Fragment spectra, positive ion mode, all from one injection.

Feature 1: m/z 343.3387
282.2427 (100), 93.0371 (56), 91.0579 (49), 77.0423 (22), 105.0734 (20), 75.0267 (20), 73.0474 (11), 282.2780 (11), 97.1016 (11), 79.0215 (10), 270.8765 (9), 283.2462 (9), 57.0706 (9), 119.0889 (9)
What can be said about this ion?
Fragments with one fitting formula: 97.1016 C7H13+. Elutes at 3149 s.

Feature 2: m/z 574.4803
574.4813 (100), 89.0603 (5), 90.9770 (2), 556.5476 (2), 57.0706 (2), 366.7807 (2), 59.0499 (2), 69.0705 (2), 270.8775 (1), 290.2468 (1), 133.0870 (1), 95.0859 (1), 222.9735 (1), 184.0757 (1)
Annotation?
Fragments with one fitting formula: 95.0859 C7H11+, 89.0603 C4H9O2+, 69.0705 C5H9+, 57.0706 C4H9+. Elutes at 3150 s.

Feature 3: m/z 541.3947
59.0500 (100, C3H7O+), 101.0600 (22, C5H9O2+), 117.0912 (20, C6H13O2+), 90.9771 (13), 89.0602 (9, C4H9O2+), 57.0343 (8, C3H5O+), 274.9539 (7)
Identity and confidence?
[M+H]+ of C27H56O10; best candidate, uncertain: PPG (9), CC(O)COC(C)COC(C)COC(C)COC(C)COC(C)COC(C)COC(C)COC(C)CO. Class: Organooxygen compounds. Elutes at 3150 s.
Possible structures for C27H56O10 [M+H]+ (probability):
PPG (9), CC(O)COC(C)COC(C)COC(C)COC(C)COC(C)COC(C)COC(C)COC(C)CO: 0.62
something else: 0.38

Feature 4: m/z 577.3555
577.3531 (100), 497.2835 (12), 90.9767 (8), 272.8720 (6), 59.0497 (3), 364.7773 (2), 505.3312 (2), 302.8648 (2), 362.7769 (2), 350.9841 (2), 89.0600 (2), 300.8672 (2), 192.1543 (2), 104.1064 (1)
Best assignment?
Fragments with one fitting formula: 89.0600 C4H9O2+, 59.0497 C3H7O+. Elutes at 3150 s.

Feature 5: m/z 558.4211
59.0499 (100, C3H7O+), 117.0913 (31, C6H13O2+), 175.1329 (9, C9H19O3+), 57.0341 (5, C3H5O+), 89.0600 (4), 362.7822 (3), 364.7794 (3)
What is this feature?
[M+NH4]+ of C27H56O10; best candidate, uncertain: PPG (9), CC(O)COC(C)COC(C)COC(C)COC(C)COC(C)COC(C)COC(C)COC(C)CO. Class: Organooxygen compounds. Elutes at 3150 s.
Possible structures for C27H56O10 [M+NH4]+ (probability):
PPG (9), CC(O)COC(C)COC(C)COC(C)COC(C)COC(C)COC(C)COC(C)COC(C)CO: 0.58
something else: 0.42

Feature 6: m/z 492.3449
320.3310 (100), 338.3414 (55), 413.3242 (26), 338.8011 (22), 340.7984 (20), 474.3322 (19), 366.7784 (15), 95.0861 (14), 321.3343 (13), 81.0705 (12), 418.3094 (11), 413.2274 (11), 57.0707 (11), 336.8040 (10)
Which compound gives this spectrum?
Likely the lipid LPE O-20:2 (C25H50NO6P, [M+H]+). Elutes at 3150 s.

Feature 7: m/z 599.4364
59.0499 (100, C3H7O+), 101.0602 (21, C5H9O2+), 117.0911 (21, C6H13O2+), 66.9745 (13), 599.4320 (11, C30H63O11+ precursor), 90.9773 (11), 89.0603 (9, C4H9O2+), 66.9704 (9), 57.0344 (8, C3H5O+), 115.0760 (3), 364.7805 (3)
Annotation?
Tentatively CC(O)COC(C)COC(C)COC(C)COC(C)COCC(C)OCC(C)OCC(C)OCC(C)OCC(C)O or a related isomer (C30H62O11, [M+H]+). Class: Organooxygen compounds. Elutes at 3152 s.
Possible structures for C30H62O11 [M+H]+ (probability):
PPG (10), CC(O)COC(C)COC(C)COC(C)COC(C)COC(C)COC(C)COC(C)COC(C)COC(C)CO: 0.30
CC(O)COC(C)COC(C)COC(C)COC(C)COCC(C)OCC(C)OCC(C)OCC(C)OCC(C)O: 0.13
something else: 0.57

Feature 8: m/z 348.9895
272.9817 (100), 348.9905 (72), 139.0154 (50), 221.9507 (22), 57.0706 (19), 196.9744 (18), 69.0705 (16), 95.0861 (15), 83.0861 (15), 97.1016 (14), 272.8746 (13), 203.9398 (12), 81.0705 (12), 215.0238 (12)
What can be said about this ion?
Ion formula C9H18Cl3NaO4P+; adduct and structure open. Elutes at 3152 s.

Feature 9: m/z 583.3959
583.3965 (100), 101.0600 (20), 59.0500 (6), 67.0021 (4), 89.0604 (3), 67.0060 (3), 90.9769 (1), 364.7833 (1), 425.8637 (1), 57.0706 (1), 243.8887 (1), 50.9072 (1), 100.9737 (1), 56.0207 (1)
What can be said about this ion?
Fragments with one fitting formula: 101.0600 C5H9O2+, 89.0604 C4H9O2+. Elutes at 3153 s.

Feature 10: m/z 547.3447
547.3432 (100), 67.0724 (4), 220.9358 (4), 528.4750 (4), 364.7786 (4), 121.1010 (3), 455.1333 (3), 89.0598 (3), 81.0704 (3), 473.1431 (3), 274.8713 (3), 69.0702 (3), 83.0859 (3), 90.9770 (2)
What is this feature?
Fragments with one fitting formula: 121.1010 C9H13+, 89.0598 C4H9O2+, 83.0859 C6H11+, 81.0704 C6H9+, 69.0702 C5H9+. Elutes at 3154 s.

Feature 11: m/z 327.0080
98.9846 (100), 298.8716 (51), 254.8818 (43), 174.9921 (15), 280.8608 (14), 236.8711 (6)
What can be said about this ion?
Best ion formula, uncertain: C9H19Cl3O4P+. Elutes at 3154 s.

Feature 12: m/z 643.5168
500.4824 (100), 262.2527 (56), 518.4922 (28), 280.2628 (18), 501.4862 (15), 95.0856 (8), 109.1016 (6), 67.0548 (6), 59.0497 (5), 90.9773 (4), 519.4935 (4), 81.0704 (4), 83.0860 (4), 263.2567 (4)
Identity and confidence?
Tentatively CCCCCCCCCC=CCCC=CC(O)C(COP(=O)(O)CCN)NC(=O)CCCCCCCCCCCCCCC or a related isomer (C36H71N2O5P, [M+H]+). Elutes at 3154 s.

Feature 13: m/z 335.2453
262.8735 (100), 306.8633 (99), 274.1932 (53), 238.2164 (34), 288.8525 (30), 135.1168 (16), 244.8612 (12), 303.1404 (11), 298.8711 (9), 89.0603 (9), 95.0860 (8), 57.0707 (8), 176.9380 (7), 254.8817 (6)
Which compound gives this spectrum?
Fragments with one fitting formula: 135.1168 C10H15+, 95.0860 C7H11+, 89.0603 C4H9O2+. Elutes at 3154 s.

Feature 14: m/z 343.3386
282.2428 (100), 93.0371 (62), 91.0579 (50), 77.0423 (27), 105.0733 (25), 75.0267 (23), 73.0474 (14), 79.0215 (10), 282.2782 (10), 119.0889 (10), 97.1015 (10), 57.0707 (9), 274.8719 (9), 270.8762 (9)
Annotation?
Fragments with one fitting formula: 97.1015 C7H13+. Elutes at 3155 s.

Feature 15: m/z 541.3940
59.0499 (100, C3H7O+), 117.0913 (22, C6H13O2+), 101.0599 (18, C5H9O2+), 89.0602 (11, C4H9O2+), 90.9770 (10), 57.0343 (9, C3H5O+), 274.9527 (6), 115.0753 (5, C6H11O2+), 368.7758 (5)
What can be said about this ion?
[M+H]+ of C27H56O10; best candidate, uncertain: PPG (9), CC(O)COC(C)COC(C)COC(C)COC(C)COC(C)COC(C)COC(C)COC(C)CO. Class: Organooxygen compounds. Elutes at 3156 s.
Possible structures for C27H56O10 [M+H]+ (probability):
PPG (9), CC(O)COC(C)COC(C)COC(C)COC(C)COC(C)COC(C)COC(C)COC(C)CO: 0.63
something else: 0.37

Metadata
Organism: Bathymodiolus puteoserpentis
Acquired on: Q Exactive
Preparation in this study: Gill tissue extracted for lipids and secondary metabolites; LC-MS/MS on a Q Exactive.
Sample: material: gill tissue
Study: Bathymodiolus comp
Keywords: metabolomics
MassIVE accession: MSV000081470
